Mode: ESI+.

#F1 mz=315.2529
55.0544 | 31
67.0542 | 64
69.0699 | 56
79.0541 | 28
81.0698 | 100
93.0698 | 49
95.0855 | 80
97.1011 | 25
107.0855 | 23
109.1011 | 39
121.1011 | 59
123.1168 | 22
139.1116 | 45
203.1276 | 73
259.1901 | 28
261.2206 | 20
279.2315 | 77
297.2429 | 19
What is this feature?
A weak lead: FA 18:1;O2, C18H34O4, [M+H]+. Observed at 6.7 min.
Peak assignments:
- 55.0544 C4H7+
- 67.0542 C5H7+
- 69.0699 C5H9+
- 79.0541 C6H7+
- 81.0698 C6H9+
- 93.0698 C7H9+
- 95.0855 C7H11+
- 97.1011 C7H13+
- 107.0855 C8H11+
- 109.1011 C8H13+
- 123.1168 C9H15+
- 139.1116 C9H15O+
- 203.1276 C10H19O4+
- 259.1901 C14H27O4+ (C4H8 lost)
- 261.2206 C18H29O+ (3 H2O lost)
- 279.2315 C18H31O2+ (2 H2O lost)
- 297.2429 C18H33O3+ (H2O lost)

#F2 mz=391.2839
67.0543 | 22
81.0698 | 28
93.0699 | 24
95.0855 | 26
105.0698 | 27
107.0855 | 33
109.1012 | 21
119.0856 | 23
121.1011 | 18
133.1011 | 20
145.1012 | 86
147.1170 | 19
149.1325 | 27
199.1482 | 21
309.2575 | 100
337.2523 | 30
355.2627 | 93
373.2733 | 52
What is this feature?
Likely formula C24H38O4 ([M+H]+, ion C24H39O4+). Class: Steroids and steroid derivatives. Observed at 6.8 min.
Peak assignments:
- 67.0543 C5H7+
- 81.0698 C6H9+
- 93.0699 C7H9+
- 95.0855 C7H11+
- 105.0698 C8H9+
- 107.0855 C8H11+
- 109.1012 C8H13+
- 119.0856 C9H11+
- 133.1011 C10H13+
- 145.1012 C11H13+
- 147.1170 C11H15+
- 149.1325 C11H17+
- 199.1482 C15H19+
- 309.2575 C23H33+ (CH6O4 lost)
- 337.2523 C24H33O+ (3 H2O lost)
- 355.2627 C24H35O2+ (2 H2O lost)
- 373.2733 C24H37O3+ (H2O lost)
Structure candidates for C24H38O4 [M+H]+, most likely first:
- Apocholic acid, CC(CCC(=O)O)C1CCC2=C3CCC4CC(O)CCC4(C)C3CC(O)C21C 0.30
- CC(CCC(=O)O)C1CCC2C3CCC4CCCCC4(C)C3C(=O)C(O)C12C 0.08
- 3beta-Hydroxy-11-oxo-5beta-cholan-24-oic Acid, CC(CCC(=O)O)C1CCC2C3CCC4CC(O)CCC4(C)C3C(=O)CC12C 0.06
- 3a,7k-chenodeoxy-cholic-acid, CC(CCC(=O)O)C1CCC2C3C(=O)CC4CC(O)CCC4(C)C3CCC12C 0.04
- none of these 0.52

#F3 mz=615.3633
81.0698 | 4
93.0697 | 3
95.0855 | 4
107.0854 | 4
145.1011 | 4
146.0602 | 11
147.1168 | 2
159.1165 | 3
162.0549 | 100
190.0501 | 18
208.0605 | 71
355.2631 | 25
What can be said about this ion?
Ion formula probably C34H51N2O8+. Class: Steroids and steroid derivatives. Observed at 6.5 min.
Peak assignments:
- 81.0698 C6H9+
- 145.1011 C11H13+
- 146.0602 C9H8NO+
- 162.0549 C9H8NO2+
- 190.0501 C10H8NO3+
- 208.0605 C10H10NO4+
- 355.2631 C24H35O2+

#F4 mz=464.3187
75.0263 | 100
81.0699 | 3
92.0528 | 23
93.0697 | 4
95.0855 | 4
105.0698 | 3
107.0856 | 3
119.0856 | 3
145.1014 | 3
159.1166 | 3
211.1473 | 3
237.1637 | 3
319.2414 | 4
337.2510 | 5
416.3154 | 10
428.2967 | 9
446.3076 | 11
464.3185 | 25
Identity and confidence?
Ion formula probably C27H46NO3S+. Class: Steroids and steroid derivatives. Observed at 6.6 min.
Peak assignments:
- 75.0263 C3H7S+
- 92.0528 C3H10NS+
- 416.3154 C26H42NO3+ (CH4S lost)
- 428.2967 C27H42NOS+ (2 H2O lost)
- 446.3076 C27H44NO2S+ (H2O lost)
- 464.3185 C27H46NO3S+ (precursor)

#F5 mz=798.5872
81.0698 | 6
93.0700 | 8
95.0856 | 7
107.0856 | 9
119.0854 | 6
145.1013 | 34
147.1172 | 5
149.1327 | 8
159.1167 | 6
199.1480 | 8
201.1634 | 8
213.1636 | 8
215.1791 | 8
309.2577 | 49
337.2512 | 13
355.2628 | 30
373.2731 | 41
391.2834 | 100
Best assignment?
Likely 12-Ketolithocholic acid, CC(CCC(=O)O)C1CCC2C3CCC4CC(O)CCC4(C)C3CC(=O)C12C or a close isomer (C24H38O4, [2M+NH4]+). Class: Steroids and steroid derivatives. Another ion of the same compound would help confirm this. Observed at 6.6 min.
Peak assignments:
- 81.0698 C6H9+
- 93.0700 C7H9+
- 95.0856 C7H11+
- 107.0856 C8H11+
- 119.0854 C9H11+
- 145.1013 C11H13+
- 147.1172 C11H15+
- 149.1327 C11H17+
- 159.1167 C12H15+
- 199.1480 C15H19+
- 201.1634 C15H21+
- 213.1636 C16H21+
- 215.1791 C16H23+
- 309.2577 C23H33+
- 337.2512 C24H33O+
- 355.2628 C24H35O2+
- 373.2731 C24H37O3+
- 391.2834 C24H39O4+

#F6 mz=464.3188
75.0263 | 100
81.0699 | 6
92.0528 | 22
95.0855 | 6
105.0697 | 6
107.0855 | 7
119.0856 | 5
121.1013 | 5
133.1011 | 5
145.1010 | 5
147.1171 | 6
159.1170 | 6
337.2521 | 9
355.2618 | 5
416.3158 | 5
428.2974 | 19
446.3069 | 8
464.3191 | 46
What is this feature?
Ion formula probably C27H46NO3S+. Class: Steroids and steroid derivatives. Observed at 6.4 min.
Peak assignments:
- 75.0263 C3H7S+
- 81.0699 C6H9+
- 92.0528 C3H10NS+
- 95.0855 C7H11+
- 105.0697 C8H9+
- 107.0855 C8H11+
- 119.0856 C9H11+
- 133.1011 C10H13+
- 145.1010 C11H13+
- 147.1171 C11H15+
- 159.1170 C12H15+
- 337.2521 C24H33O+
- 355.2618 C24H35O2+
- 416.3158 C26H42NO3+ (CH4S lost)
- 428.2974 C27H42NOS+ (2 H2O lost)
- 446.3069 C27H44NO2S+ (H2O lost)
- 464.3191 C27H46NO3S+ (precursor)

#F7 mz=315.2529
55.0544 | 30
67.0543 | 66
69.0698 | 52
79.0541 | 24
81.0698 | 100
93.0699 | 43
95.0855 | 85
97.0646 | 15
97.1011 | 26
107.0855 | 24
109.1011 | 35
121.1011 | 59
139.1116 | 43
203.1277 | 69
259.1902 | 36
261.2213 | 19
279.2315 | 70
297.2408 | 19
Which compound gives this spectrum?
A weak lead: FA 18:1;O2, C18H34O4, [M+H]+. Observed at 6.8 min.
Peak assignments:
- 55.0544 C4H7+
- 67.0543 C5H7+
- 69.0698 C5H9+
- 79.0541 C6H7+
- 81.0698 C6H9+
- 93.0699 C7H9+
- 95.0855 C7H11+
- 97.0646 C6H9O+
- 97.1011 C7H13+
- 107.0855 C8H11+
- 109.1011 C8H13+
- 139.1116 C9H15O+
- 203.1277 C10H19O4+
- 259.1902 C14H27O4+ (C4H8 lost)
- 261.2213 C18H29O+ (3 H2O lost)
- 279.2315 C18H31O2+ (2 H2O lost)

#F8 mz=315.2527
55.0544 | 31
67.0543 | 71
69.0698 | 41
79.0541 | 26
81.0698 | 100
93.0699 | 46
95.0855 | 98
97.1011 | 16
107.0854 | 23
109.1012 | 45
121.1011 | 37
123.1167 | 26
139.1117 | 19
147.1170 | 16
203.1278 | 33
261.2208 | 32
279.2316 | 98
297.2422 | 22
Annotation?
A weak lead: FA 18:1;O2, C18H34O4, [M+H]+. Observed at 6.4 min.
Peak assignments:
- 55.0544 C4H7+
- 67.0543 C5H7+
- 69.0698 C5H9+
- 79.0541 C6H7+
- 81.0698 C6H9+
- 93.0699 C7H9+
- 95.0855 C7H11+
- 97.1011 C7H13+
- 107.0854 C8H11+
- 109.1012 C8H13+
- 123.1167 C9H15+
- 139.1117 C9H15O+
- 147.1170 C11H15+
- 203.1278 C10H19O4+
- 261.2208 C18H29O+ (3 H2O lost)
- 279.2316 C18H31O2+ (2 H2O lost)
- 297.2422 C18H33O3+ (H2O lost)

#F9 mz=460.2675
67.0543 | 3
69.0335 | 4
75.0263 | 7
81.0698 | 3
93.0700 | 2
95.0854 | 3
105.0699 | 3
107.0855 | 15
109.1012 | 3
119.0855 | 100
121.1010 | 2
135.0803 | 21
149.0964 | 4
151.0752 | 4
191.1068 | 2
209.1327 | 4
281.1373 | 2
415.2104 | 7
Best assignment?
By mass alone: 135.0803 C9H11O+, 119.0855 C9H11+, 107.0855 C8H11+. Ranked ion formulas (unconfirmed): C26H38NO6+ (92% of fragment height). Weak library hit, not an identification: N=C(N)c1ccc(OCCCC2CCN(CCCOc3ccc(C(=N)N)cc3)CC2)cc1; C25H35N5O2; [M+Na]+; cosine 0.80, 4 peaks. Observed at 6.7 min.

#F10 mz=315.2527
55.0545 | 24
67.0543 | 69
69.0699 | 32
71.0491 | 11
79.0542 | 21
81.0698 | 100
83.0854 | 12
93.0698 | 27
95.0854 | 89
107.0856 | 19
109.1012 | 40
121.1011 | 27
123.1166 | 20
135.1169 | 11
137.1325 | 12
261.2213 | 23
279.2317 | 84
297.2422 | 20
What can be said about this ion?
A weak lead: FA 18:1;O2, C18H34O4, [M+H]+. Observed at 6.4 min.
Peak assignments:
- 55.0545 C4H7+
- 67.0543 C5H7+
- 69.0699 C5H9+
- 71.0491 C4H7O+
- 79.0542 C6H7+
- 81.0698 C6H9+
- 83.0854 C6H11+
- 93.0698 C7H9+
- 95.0854 C7H11+
- 107.0856 C8H11+
- 109.1012 C8H13+
- 123.1166 C9H15+
- 135.1169 C10H15+
- 137.1325 C10H17+
- 261.2213 C18H29O+ (3 H2O lost)
- 279.2317 C18H31O2+ (2 H2O lost)
- 297.2422 C18H33O3+ (H2O lost)

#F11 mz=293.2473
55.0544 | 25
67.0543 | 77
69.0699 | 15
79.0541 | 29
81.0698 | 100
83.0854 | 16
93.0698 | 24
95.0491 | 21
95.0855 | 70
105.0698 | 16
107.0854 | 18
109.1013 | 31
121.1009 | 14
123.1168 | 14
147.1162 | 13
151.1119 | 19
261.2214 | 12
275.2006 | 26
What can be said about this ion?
A weak lead: FA 18:3 methyl ester, C19H32O2, [M+H]+. Observed at 6.7 min.
Peak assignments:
- 55.0544 C4H7+
- 67.0543 C5H7+
- 69.0699 C5H9+
- 79.0541 C6H7+
- 81.0698 C6H9+
- 83.0854 C6H11+
- 93.0698 C7H9+
- 95.0491 C6H7O+
- 95.0855 C7H11+
- 105.0698 C8H9+
- 107.0854 C8H11+
- 109.1013 C8H13+
- 123.1168 C9H15+
- 147.1162 C11H15+
- 151.1119 C10H15O+
- 261.2214 C18H29O+ (CH4O lost)

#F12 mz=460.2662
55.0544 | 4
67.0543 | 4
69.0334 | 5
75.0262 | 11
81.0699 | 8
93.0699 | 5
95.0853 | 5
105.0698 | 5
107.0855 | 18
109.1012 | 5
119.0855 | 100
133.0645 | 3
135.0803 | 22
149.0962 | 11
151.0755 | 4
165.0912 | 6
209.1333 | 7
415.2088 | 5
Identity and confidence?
By mass alone: 165.0912 C10H13O2+, 149.0962 C10H13O+, 135.0803 C9H11O+, 119.0855 C9H11+, 107.0855 C8H11+, 95.0853 C7H11+, 81.0699 C6H9+, 69.0334 C4H5O+. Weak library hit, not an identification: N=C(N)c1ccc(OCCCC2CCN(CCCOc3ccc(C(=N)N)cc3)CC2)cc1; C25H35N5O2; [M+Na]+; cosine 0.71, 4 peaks. Observed at 6.8 min.

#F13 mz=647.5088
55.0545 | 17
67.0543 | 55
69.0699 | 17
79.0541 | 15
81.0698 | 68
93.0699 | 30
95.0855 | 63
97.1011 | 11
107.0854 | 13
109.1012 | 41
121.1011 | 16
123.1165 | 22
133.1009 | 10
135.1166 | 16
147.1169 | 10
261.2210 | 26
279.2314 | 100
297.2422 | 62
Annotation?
Ranked ion formulas (unconfirmed): C36H71O9+ (100% of fragment height). The first would be C36H70O9 as [M+H]+. If C36H71O9+: fragment formulas: 297.2422 C18H33O3+, 279.2314 C18H31O2+, 261.2210 C18H29O+, 147.1169 C11H15+, 135.1166 C10H15+, 133.1009 C10H13+, 123.1165 C9H15+, 109.1012 C8H13+, 107.0854 C8H11+, 97.1011 C7H13+, 95.0855 C7H11+, 93.0699 C7H9+, 81.0698 C6H9+, 79.0541 C6H7+, 69.0699 C5H9+, 67.0543 C5H7+, 55.0545 C4H7+. Observed at 6.7 min.

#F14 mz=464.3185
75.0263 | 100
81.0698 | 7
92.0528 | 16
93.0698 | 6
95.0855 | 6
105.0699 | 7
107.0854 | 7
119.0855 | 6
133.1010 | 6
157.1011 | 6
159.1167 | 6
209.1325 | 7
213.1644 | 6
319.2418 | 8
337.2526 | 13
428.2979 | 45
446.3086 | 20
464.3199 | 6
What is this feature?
Ion formula probably C27H46NO3S+. Class: Steroids and steroid derivatives. Observed at 6.3 min.
Peak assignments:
- 75.0263 C3H7S+
- 81.0698 C6H9+
- 92.0528 C3H10NS+
- 93.0698 C7H9+
- 95.0855 C7H11+
- 105.0699 C8H9+
- 107.0854 C8H11+
- 119.0855 C9H11+
- 133.1010 C10H13+
- 157.1011 C12H13+
- 159.1167 C12H15+
- 209.1325 C16H17+
- 213.1644 C16H21+
- 319.2418 C24H31+
- 337.2526 C24H33O+
- 428.2979 C27H42NOS+ (2 H2O lost)
- 446.3086 C27H44NO2S+ (H2O lost)
- 464.3199 C27H46NO3S+ (precursor)

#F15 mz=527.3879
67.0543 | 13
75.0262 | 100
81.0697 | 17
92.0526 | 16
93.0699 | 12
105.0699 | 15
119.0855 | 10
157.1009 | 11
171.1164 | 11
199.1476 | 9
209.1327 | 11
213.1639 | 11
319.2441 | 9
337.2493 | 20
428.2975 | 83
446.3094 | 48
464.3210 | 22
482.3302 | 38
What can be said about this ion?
Likely formula C29H51NO4S ([M+NH4]+, ion C29H55N2O4S+). Class: Steroids and steroid derivatives. Observed at 6.4 min.
Peak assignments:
- 67.0543 C5H7+
- 75.0262 C3H7S+
- 81.0697 C6H9+
- 92.0526 C3H10NS+
- 93.0699 C7H9+
- 105.0699 C8H9+
- 119.0855 C9H11+
- 157.1009 C12H13+
- 171.1164 C13H15+
- 199.1476 C15H19+
- 213.1639 C16H21+
- 319.2441 C21H35S+
- 337.2493 C19H33N2O3+
- 428.2975 C27H42NOS+ (C2H13NO3 lost)
- 446.3094 C27H44NO2S+ (C2H11NO2 lost)
- 464.3210 C27H46NO3S+ (C2H9NO lost)
- 482.3302 C27H48NO4S+ (C2H7N lost)

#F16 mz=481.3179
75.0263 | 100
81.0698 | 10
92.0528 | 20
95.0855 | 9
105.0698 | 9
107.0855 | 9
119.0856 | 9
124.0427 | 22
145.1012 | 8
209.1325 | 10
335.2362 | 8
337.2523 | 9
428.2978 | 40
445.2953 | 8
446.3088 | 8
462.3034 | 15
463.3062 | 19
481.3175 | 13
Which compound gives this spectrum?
Ion formula probably C27H46NO4S+. What was isolated is the M+1 isotope of that ion. Observed at 6.3 min.

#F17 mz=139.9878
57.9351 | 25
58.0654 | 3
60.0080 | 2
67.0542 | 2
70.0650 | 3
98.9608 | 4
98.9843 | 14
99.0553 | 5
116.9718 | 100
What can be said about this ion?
Reads as inorganic or metal-containing ion. A better scan would help confirm this. Observed at 6.5 min.

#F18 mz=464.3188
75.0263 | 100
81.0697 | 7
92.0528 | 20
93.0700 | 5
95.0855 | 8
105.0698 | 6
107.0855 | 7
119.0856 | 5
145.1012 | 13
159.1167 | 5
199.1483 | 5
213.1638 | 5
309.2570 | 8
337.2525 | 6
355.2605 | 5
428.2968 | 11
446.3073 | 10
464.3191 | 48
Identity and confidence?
Tentatively CSCCNC(=O)CCC(C)C1CCC2C3C(O)CC4CC(O)CCC4(C)C3CC(O)C12C (C27H47NO4S, [M+H-H2O]+). Class: Steroids and steroid derivatives. Observed at 6.7 min.
Peak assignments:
- 75.0263 C3H7S+
- 81.0697 C6H9+
- 92.0528 C3H10NS+
- 93.0700 C7H9+
- 95.0855 C7H11+
- 105.0698 C8H9+
- 107.0855 C8H11+
- 119.0856 C9H11+
- 145.1012 C11H13+
- 159.1167 C12H15+
- 199.1483 C15H19+
- 213.1638 C16H21+
- 309.2570 C23H33+
- 337.2525 C24H33O+
- 428.2968 C27H42NOS+ (2 H2O lost)
- 446.3073 C27H44NO2S+ (H2O lost)
- 464.3191 C27H46NO3S+ (precursor)
Structure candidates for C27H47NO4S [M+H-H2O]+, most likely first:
- CSCCNC(=O)CCC(C)C1CCC2C3C(O)CC4CC(O)CCC4(C)C3CC(O)C12C 0.58
- CSCCNC(=O)CCC(C)C1CCC2C3C(O)C(O)C4CC(O)CCC4(C)C3CCC12C 0.09
- none of these 0.33

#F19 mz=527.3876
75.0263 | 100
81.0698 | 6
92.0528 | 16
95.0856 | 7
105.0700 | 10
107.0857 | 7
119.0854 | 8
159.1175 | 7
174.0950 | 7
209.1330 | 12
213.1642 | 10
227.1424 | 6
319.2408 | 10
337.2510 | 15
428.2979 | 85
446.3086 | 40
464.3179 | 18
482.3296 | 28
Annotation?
Likely formula C29H51NO4S ([M+NH4]+, ion C29H55N2O4S+). Class: Steroids and steroid derivatives. Observed at 6.3 min.
Peak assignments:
- 75.0263 C3H7S+
- 81.0698 C6H9+
- 92.0528 C3H10NS+
- 95.0856 C7H11+
- 105.0700 C8H9+
- 107.0857 C8H11+
- 119.0854 C9H11+
- 159.1175 C12H15+
- 174.0950 C8H16NOS+
- 209.1330 C16H17+
- 213.1642 C16H21+
- 227.1424 C16H19O+
- 319.2408 C16H35N2O2S+
- 337.2510 C16H37N2O3S+
- 428.2979 C27H42NOS+ (C2H13NO3 lost)
- 446.3086 C27H44NO2S+ (C2H11NO2 lost)
- 464.3179 C27H46NO3S+ (C2H9NO lost)
- 482.3296 C27H48NO4S+ (C2H7N lost)

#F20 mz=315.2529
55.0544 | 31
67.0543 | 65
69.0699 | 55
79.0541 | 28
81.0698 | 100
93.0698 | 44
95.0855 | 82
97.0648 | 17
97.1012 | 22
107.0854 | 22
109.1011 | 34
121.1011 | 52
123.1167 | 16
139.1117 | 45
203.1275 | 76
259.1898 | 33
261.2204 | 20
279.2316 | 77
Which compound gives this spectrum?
A weak lead: FA 18:1;O2, C18H34O4, [M+H]+. Observed at 6.7 min.
Peak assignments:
- 55.0544 C4H7+
- 67.0543 C5H7+
- 69.0699 C5H9+
- 79.0541 C6H7+
- 81.0698 C6H9+
- 93.0698 C7H9+
- 95.0855 C7H11+
- 97.0648 C6H9O+
- 97.1012 C7H13+
- 107.0854 C8H11+
- 109.1011 C8H13+
- 123.1167 C9H15+
- 139.1117 C9H15O+
- 203.1275 C10H19O4+
- 259.1898 C14H27O4+ (C4H8 lost)
- 261.2204 C18H29O+ (3 H2O lost)
- 279.2316 C18H31O2+ (2 H2O lost)

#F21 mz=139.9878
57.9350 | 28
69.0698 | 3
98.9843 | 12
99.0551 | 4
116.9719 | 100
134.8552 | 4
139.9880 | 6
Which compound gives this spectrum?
Reads as inorganic or metal-containing ion. A better scan would help confirm this. Observed at 6.8 min.

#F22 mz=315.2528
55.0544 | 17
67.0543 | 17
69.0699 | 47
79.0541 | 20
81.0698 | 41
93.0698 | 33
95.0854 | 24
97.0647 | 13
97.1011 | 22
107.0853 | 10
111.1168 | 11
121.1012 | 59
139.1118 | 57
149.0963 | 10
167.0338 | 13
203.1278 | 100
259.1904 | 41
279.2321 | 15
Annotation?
[M+H]+ of C18H34O4, probably Dibutyl sebacate, CCCCOC(=O)CCCCCCCCC(=O)OCCCC. Class: Fatty Acyls. Observed at 6.3 min.
Peak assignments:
- 55.0544 C4H7+
- 67.0543 C5H7+
- 69.0699 C5H9+
- 79.0541 C6H7+
- 81.0698 C6H9+
- 93.0698 C7H9+
- 95.0854 C7H11+
- 97.0647 C6H9O+
- 97.1011 C7H13+
- 107.0853 C8H11+
- 111.1168 C8H15+
- 139.1118 C9H15O+
- 149.0963 C10H13O+
- 203.1278 C10H19O4+
- 259.1904 C14H27O4+ (C4H8 lost)
- 279.2321 C18H31O2+ (2 H2O lost)
Structure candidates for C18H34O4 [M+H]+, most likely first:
- Dibutyl sebacate, CCCCOC(=O)CCCCCCCCC(=O)OCCCC 0.89
- none of these 0.11

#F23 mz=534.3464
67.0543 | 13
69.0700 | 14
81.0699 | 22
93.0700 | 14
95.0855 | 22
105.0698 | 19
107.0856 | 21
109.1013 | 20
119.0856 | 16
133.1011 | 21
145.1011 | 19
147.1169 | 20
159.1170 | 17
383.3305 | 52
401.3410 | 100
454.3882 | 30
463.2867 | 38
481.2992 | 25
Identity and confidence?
Composition C27H52NO7S+; not identified further. Class: Steroids and steroid derivatives. Observed at 6.7 min.
Peak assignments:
- 67.0543 C5H7+
- 69.0700 C5H9+
- 81.0699 C6H9+
- 93.0700 C7H9+
- 95.0855 C7H11+
- 105.0698 C8H9+
- 107.0856 C8H11+
- 109.1013 C8H13+
- 119.0856 C9H11+
- 133.1011 C10H13+
- 145.1011 C11H13+
- 147.1169 C11H15+
- 159.1170 C12H15+
- 454.3882 C27H52NO4+ (SO3 lost)
- 463.2867 C27H43O4S+ (H9NO3 lost)
- 481.2992 C27H45O5S+ (2 H2O + NH3 lost)

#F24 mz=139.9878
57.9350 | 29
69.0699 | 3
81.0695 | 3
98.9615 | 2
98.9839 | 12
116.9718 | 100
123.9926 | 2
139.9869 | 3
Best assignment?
Reads as inorganic or metal-containing ion. Observed at 6.4 min.

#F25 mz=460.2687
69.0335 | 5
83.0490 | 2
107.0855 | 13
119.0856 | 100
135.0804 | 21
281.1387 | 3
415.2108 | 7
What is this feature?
Ion formula probably C26H38NO6+. A better scan would help confirm this. Observed at 6.6 min.
Peak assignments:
- 69.0335 C4H5O+
- 107.0855 C8H11+
- 119.0856 C9H11+
- 135.0804 C9H11O+
- 415.2108 C24H31O6+ (C2H7N lost)

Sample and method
Sample origin: Mus musculus
Acquired on: Q Exactive
Extract: 70% methanol
Genotype: Baat knockout
Material: feces
Title: BAAT knockout mouse metabolome
